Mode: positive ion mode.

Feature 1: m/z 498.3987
strong (>30%): 89.0591 [C4H9O2+] 133.0853 [C6H13O3+]
medium (5-30%): 57.0694 [C4H9+] 71.0851 [C5H11+] 85.1006 [C6H13+] 99.1163 [C7H15+] 107.0696 [C4H11O3+] 155.1787 [C11H23+] 177.1114 [C8H17O4+] 327.2005 [C14H31O8+ loss of C11H25N]
[M+NH4]+ of C25H52O8; a weak lead is CCCCCCCCCCCOCCOCCOCCOCCOCCOCCOCCO or something close to it. Eluted at 581 s.
Ranked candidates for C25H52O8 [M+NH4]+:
  CCCCCCCCCCCOCCOCCOCCOCCOCCOCCOCCO 0.54
  none of these 0.46

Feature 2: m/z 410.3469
strong (>30%): 89.0592 133.0855 239.1481 [C10H23O6+ loss of C11H25N]
medium (5-30%): 57.0701 [C4H9+] 71.0851 [C5H11+] 85.1008 [C6H13+] 107.0697 [C4H11O3+] 151.0960 [C6H15O4+] 177.1115 195.1219 [C8H19O5+]
[M+NH4]+ of C21H44O6; a weak lead is 2-[2-[2-[2-(2-undecoxyethoxy)ethoxy]ethoxy]ethoxy]ethanol, CCCCCCCCCCCOCCOCCOCCOCCOCCO or something close to it. Eluted at 583 s.
Ranked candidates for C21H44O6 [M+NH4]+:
  2-[2-[2-[2-(2-undecoxyethoxy)ethoxy]ethoxy]ethoxy]ethanol, CCCCCCCCCCCOCCOCCOCCOCCOCCO 0.65
  CC(C)CCCCCCCCOCCOCCOCCOCCOCCO 0.05
  none of these 0.30

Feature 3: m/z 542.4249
strong (>30%): 89.0592 [C4H9O2+] 133.0854 [C6H13O3+] 177.1115 [C8H17O4+]
medium (5-30%): 57.0695 [C4H9+] 71.0851 [C5H11+] 85.1007 [C6H13+] 99.1163 [C7H15+] 107.0697 [C4H11O3+] 117.0905 [C6H13O2+] 155.1789 [C11H23+]
[M+NH4]+ of C27H56O9; a weak lead is CCCCCCCCCCCOCCOCCOCCOCCOCCOCCOCCOCCO or something close to it. Eluted at 583 s.
Ranked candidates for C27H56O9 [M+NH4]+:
  CCCCCCCCCCCOCCOCCOCCOCCOCCOCCOCCOCCO 0.60
  none of these 0.40

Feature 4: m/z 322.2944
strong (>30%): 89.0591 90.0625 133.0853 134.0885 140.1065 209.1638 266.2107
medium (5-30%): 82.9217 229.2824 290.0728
Best ion formula, uncertain: C17H40NO4+. This ion alone may not settle the call. Eluted at 585 s.

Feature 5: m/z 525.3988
strong (>30%): 89.0591 [C4H9O2+] 133.0854 [C6H13O3+]
medium (5-30%): 57.0695 [C4H9+] 71.0851 [C5H11+] 73.0644 [C4H9O+] 85.1006 [C6H13+] 107.0697 [C4H11O3+] 177.1113 [C8H17O4+]
weak (<5%): 87.0435 [C4H7O2+] 117.0904 [C6H13O2+]
[M+H]+ of C27H56O9; a weak lead is CCCCCCCCCCCOCCOCCOCCOCCOCCOCCOCCOCCO or something close to it. Eluted at 590 s.
Ranked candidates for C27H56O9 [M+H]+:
  CCCCCCCCCCCOCCOCCOCCOCCOCCOCCOCCOCCO 0.54
  CCCCCCCCCCCCOCOCCOCCOCCOCCOCCOCCOCCO 0.04
  none of these 0.42

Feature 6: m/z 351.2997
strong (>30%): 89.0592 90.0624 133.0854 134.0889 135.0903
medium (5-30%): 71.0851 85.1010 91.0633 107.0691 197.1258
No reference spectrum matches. No confident formula. By mass alone: 133.0854 C6H13O3+, 89.0592 C4H9O2+, 85.1010 C6H13+, 71.0851 C5H11+. Eluted at 596 s.

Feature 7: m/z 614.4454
strong (>30%): 73.0279 [C3H5O2+] 85.1006 [C6H13+] 89.0591 [C4H9O2+] 117.0540 [C5H9O3+] 133.0853 [C6H13O3+]
medium (5-30%): 57.0694 [C4H9+] 71.0850 [C5H11+] 117.0895 [C6H13O2+] 177.1110 [C8H17O4+] 205.1060 [C9H17O5+]
Best ion formula, uncertain: C30H64NO11+. The call may need more than this one scan. Eluted at 614 s.

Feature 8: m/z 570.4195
strong (>30%): 73.0279 [C3H5O2+] 89.0591 [C4H9O2+] 133.0854 [C6H13O3+]
medium (5-30%): 57.0695 [C4H9+] 71.0851 [C5H11+] 85.1006 [C6H13+] 117.0541 [C5H9O3+] 117.0904 [C6H13O2+] 177.1115 [C8H17O4+] 205.1064 [C9H17O5+]
C28H60NO10+; most likely C28H56O10 as [M+NH4]+. No structure assigned. Eluted at 615 s.
Ranked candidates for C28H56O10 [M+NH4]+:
  CCCCCCCCCCCC(=O)OCCOCCOCCOCCOCCOCCOCCOCCO 0.25
  none of these 0.75

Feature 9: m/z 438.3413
strong (>30%): 73.0279 [C3H5O2+] 89.0591 [C4H9O2+] 133.0854 [C6H13O3+] 239.1480 [C10H23O6+ loss of C12H25NO]
medium (5-30%): 71.0851 [C5H11+] 85.1006 [C6H13+] 151.0958 [C6H15O4+] 154.0939 177.1114 [C8H17O4+] 195.1219 [C8H19O5+]
C22H48NO7+; most likely C22H44O7 as [M+NH4]+. No structure assigned. Eluted at 622 s.

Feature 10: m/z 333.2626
strong (>30%): 117.0541 [C5H9O3+]
medium (5-30%): 57.0702 [C4H9+] 59.0495 [C3H7O+] 71.0851 [C5H11+] 73.0279 [C3H5O2+] 85.1006 [C6H13+] 89.0591 107.0697 [C4H11O3+] 151.0960 [C6H15O4+ loss of C12H22O]
weak (<5%): 133.0855
C18H37O5+; most likely C18H36O5 as [M+H]+. No structure assigned. Eluted at 627 s.

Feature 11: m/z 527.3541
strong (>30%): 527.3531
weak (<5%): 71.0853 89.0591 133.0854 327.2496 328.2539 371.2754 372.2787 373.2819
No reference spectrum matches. No confident formula. By mass alone: 133.0854 C6H13O3+, 89.0591 C4H9O2+, 71.0853 C5H11+. Eluted at 631 s.

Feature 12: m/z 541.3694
strong (>30%): 541.3704 [precursor]
weak (<5%): 327.2484 [C17H36NaO4+] 371.2760 [C19H40NaO5+ loss of C9H14O3] 497.3419 [C26H50NaO7+ loss of C2H4O]
Best ion formula, uncertain: C28H54NaO8+. Eluted at 633 s.

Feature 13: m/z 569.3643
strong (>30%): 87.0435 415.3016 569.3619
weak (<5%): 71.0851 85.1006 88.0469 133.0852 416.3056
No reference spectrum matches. Candidate ion formulas, none certain: C29H54NaO9+ (score 0.53, explains 85%); C35H53O4S+ (score 0.09, explains 93%). Top candidate: [M+Na]+ of C29H54O9. If C29H54NaO9+: peaks explained: 415.3016 C21H44NaO6+, 87.0435 C4H7O2+, 71.0851 C5H11+. Eluted at 633 s.

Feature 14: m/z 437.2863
strong (>30%): 283.2237 [C15H32NaO3+ loss of C8H10O3] 437.2862 [precursor]
medium (5-30%): 284.2271
weak (<5%): 87.0436 [C4H7O2+]
Best ion formula, uncertain: C23H42NaO6+. Eluted at 639 s.

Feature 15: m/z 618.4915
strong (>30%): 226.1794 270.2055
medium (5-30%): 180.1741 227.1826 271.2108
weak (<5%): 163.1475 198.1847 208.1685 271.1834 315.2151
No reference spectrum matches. Candidate ion formulas, none certain: C34H68NO8+ (score 0.45, explains 76%). Eluted at 654 s.

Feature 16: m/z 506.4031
strong (>30%): 141.0904 [C8H13O2+] 185.1165 [C10H17O3+]
medium (5-30%): 113.0955 [C7H13O+] 142.0937 195.1219 [C8H19O5+]
weak (<5%): 89.0591 133.0853 186.1197 349.2942
Best ion formula, uncertain: C27H56NO7+. This scan alone may not settle the call. Eluted at 654 s.

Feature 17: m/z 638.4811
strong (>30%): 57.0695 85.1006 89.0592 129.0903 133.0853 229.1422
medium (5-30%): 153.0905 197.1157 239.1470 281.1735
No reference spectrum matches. Candidate ion formulas, none certain: C33H68NO10+ (score 0.28, explains 74%). By mass alone: 153.0905 C9H13O2+, 133.0853 C6H13O3+, 129.0903 C7H13O2+, 89.0592 C4H9O2+, 85.1006 C6H13+, 57.0695 C4H9+. Eluted at 655 s.

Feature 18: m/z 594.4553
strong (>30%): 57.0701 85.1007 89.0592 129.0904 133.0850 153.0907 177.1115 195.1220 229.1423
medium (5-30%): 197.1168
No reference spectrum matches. Candidate ion formulas, none certain: C31H64NO9+ (score 0.52, explains 81%). Top candidate: [M+NH4]+ of C31H60O9. If C31H64NO9+: fragment formulas: 229.1423 C12H21O4+, 197.1168 C11H17O3+, 195.1220 C8H19O5+, 153.0907 C9H13O2+, 129.0904 C7H13O2+, 85.1007 C6H13+, 57.0701 C4H9+. Eluted at 656 s.

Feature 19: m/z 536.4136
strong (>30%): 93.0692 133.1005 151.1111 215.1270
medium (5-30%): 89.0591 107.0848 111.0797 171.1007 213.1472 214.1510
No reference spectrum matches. Candidate ion formulas, none certain: C28H58NO8+ (score 0.69, explains 89%). Top candidate: [M+NH4]+ of C28H54O8. If C28H58NO8+: peaks explained: 215.1270 C11H19O4+, 213.1472 C12H21O3+, 171.1007 C9H15O3+, 151.1111 C10H15O+, 133.1005 C10H13+, 111.0797 C7H11O+, 107.0848 C8H11+, 93.0692 C7H9+. Eluted at 657 s.

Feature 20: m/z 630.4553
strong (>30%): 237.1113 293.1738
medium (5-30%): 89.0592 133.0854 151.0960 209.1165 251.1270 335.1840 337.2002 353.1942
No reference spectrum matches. Candidate ion formulas, none certain: C34H64NO9+ (score 0.75, explains 93%). If C34H64NO9+: main product ions: 337.2002 C19H29O5+, 335.1840 C19H27O5+, 293.1738 C17H25O4+, 251.1270 C14H19O4+, 237.1113 C13H17O4+, 209.1165 C12H17O3+, 151.0960 C6H15O4+. Eluted at 660 s.

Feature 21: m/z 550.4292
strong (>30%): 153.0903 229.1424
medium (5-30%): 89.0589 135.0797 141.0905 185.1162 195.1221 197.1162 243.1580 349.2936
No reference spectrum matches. Candidate ion formulas, none certain: C29H60NO8+ (score 0.54, explains 79%). Top candidate: [M+NH4]+ of C29H56O8. If C29H60NO8+: assigned ions: 349.2936 C19H41O5+, 243.1580 C13H23O4+, 229.1424 C12H21O4+, 197.1162 C11H17O3+, 195.1221 C8H19O5+, 185.1162 C10H17O3+, 153.0903 C9H13O2+, 141.0905 C8H13O2+, 135.0797 C9H11O+. Eluted at 660 s.

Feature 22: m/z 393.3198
strong (>30%): 89.0591 133.0853
medium (5-30%): 57.0695 [C4H9+] 71.0850 [C5H11+] 85.1006 [C6H13+] 107.0696 [C4H11O3+] 130.0858 151.0956 [C6H15O4+] 177.1114 239.1478 [C10H23O6+ loss of C11H22]
Likely 2-[2-[2-[2-(2-undecoxyethoxy)ethoxy]ethoxy]ethoxy]ethanol, CCCCCCCCCCCOCCOCCOCCOCCOCCO or a close isomer (C21H44O6, [M+H]+). Likely class: Organooxygen compounds. Eluted at 660 s.
Ranked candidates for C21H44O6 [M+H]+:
  2-[2-[2-[2-(2-undecoxyethoxy)ethoxy]ethoxy]ethoxy]ethanol, CCCCCCCCCCCOCCOCCOCCOCCOCCO 0.70
  none of these 0.30

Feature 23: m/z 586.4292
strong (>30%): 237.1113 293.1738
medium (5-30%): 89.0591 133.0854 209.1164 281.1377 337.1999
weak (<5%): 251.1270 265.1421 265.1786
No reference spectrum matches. Candidate ion formulas, none certain: C32H60NO8+ (score 0.73, explains 86%). If C32H60NO8+: main product ions: 293.1738 C17H25O4+, 281.1377 C15H21O5+, 265.1786 C16H25O3+, 237.1113 C13H17O4+, 209.1164 C12H17O3+. Eluted at 662 s.

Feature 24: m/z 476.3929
strong (>30%): 155.1060 [C9H15O2+] 199.1321 [C11H19O3+]
medium (5-30%): 95.0850 [C7H11+] 97.0642 [C6H9O+] 99.0435 [C5H7O2+] 109.1006 [C8H13+] 127.1112 [C8H15O+] 137.0955 [C9H13O+] 151.0957 [C6H15O4+] 175.1109 [C12H15O+]
C26H54NO6+; most likely C26H50O6 as [M+NH4]+. No structure assigned. This scan alone may not settle the call. Eluted at 662 s.

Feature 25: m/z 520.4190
strong (>30%): 155.1058 [C9H15O2+] 199.1318 [C11H19O3+]
medium (5-30%): 89.0590 95.0848 [C7H11+] 109.1004 [C8H13+] 119.0848 [C9H11+] 133.0851 137.0954 [C9H13O+] 195.1218 [C8H19O5+] 349.2932 [C19H41O5+ loss of C9H17NO2]
C28H58NO7+; most likely C28H54O7 as [M+NH4]+. No structure assigned. This scan alone may not settle the call. Eluted at 665 s.

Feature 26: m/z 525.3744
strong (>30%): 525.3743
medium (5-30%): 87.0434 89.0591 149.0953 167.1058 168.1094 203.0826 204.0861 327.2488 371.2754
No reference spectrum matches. Candidate ion formulas, none certain: C28H54NaO7+ (score 0.18, explains 68%). By mass alone: 167.1058 C10H15O2+, 149.0953 C10H13O+, 89.0591 C4H9O2+, 87.0434 C4H7O2+. Eluted at 666 s.

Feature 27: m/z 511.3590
strong (>30%): 511.3578 [precursor]
medium (5-30%): 191.0826
weak (<5%): 89.0592 133.0852 327.2500 [C17H36NaO4+ loss of C10H16O3]
Best ion formula, uncertain: C27H52NaO7+. Eluted at 666 s.

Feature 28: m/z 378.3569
strong (>30%): 151.0959 [C6H15O4+]
medium (5-30%): 89.0591 133.0854 305.2677 [C17H37O4+ loss of C4H11N]
weak (<5%): 71.0851 85.1007 [C6H13+] 107.0697 [C4H11O3+] 130.0855
[M+NH4]+ of C21H44O4; a weak lead is 2-[2-(2-pentadecoxyethoxy)ethoxy]ethanol, CCCCCCCCCCCCCCCOCCOCCOCCO or something close to it. Eluted at 667 s.
Ranked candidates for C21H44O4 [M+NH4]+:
  2-[2-(2-pentadecoxyethoxy)ethoxy]ethanol, CCCCCCCCCCCCCCCOCCOCCOCCO 0.64
  none of these 0.36

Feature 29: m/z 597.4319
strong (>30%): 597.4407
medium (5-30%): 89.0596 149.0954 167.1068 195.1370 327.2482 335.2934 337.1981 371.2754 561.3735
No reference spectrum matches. No confident formula. By mass alone: 149.0954 C10H13O+, 89.0596 C4H9O2+. Eluted at 669 s.

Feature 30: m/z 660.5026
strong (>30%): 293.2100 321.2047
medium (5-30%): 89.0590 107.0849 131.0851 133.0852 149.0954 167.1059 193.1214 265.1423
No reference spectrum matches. No confident formula. By mass alone: 167.1059 C10H15O2+, 149.0954 C10H13O+, 133.0852 C6H13O3+, 131.0851 C10H11+, 107.0849 C8H11+, 89.0590 C4H9O2+. Eluted at 671 s.

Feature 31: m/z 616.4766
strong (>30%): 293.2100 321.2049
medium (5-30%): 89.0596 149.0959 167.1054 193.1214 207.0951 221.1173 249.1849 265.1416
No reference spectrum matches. No confident formula. By mass alone: 89.0596 C4H9O2+. Eluted at 672 s.

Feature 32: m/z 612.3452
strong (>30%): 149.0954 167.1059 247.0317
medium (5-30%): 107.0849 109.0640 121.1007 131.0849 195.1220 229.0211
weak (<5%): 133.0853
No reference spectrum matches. No confident formula. By mass alone: 167.1059 C10H15O2+, 149.0954 C10H13O+, 131.0849 C10H11+, 121.1007 C9H13+, 109.0640 C7H9O+, 107.0849 C8H11+. Eluted at 674 s.

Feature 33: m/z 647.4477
strong (>30%): 647.4470 [precursor]
medium (5-30%): 183.0621 [C7H12NaO4+] 227.0881 [C9H16NaO5+] 271.1140 [C11H20NaO6+]
weak (<5%): 200.0646 211.0932 [C9H16NaO4+] 244.0907 281.2076 [C15H30NaO3+] 327.2518 [C19H35O4+] 353.2650 [C19H38NaO4+]
Best ion formula, uncertain: C36H64NaO8+. Eluted at 681 s.

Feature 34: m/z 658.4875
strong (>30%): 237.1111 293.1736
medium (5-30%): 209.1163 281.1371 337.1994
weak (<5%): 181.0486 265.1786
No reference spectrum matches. Candidate ion formulas, none certain: C36H68NO9+ (score 0.85, explains 100%). If C36H68NO9+: peaks explained: 337.1994 C19H29O5+, 293.1736 C17H25O4+, 281.1371 C15H21O5+, 265.1786 C16H25O3+, 237.1111 C13H17O4+, 209.1163 C12H17O3+. Eluted at 683 s.

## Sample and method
Source given for the study: environmental samples
Instrument: Q Exactive
Sample: material: deep seawater dissolved organic matter; setting: GOSHIP cruise, Pacific, deep water (>500 m)
Project: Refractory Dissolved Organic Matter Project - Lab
Tags: dissolved organic matter
MassIVE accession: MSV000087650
